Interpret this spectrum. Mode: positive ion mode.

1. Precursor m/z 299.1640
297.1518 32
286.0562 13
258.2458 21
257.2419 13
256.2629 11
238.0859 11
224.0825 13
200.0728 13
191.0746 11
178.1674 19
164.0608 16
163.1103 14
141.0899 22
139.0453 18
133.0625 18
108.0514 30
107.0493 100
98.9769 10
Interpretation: C19H23O3+; most likely C19H22O3 as [M+H]+. No structure assigned. Much of the strong signal is not assigned to this ion. Retention time: 4.0 min.

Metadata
Species: Homo sapiens
Instrument: maXis
Preparation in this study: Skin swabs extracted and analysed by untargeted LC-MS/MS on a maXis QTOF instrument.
Clinical group: healthy
Material: skin swab
Title: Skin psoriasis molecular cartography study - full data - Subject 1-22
Tags: Skin, Psoriasis
Accession: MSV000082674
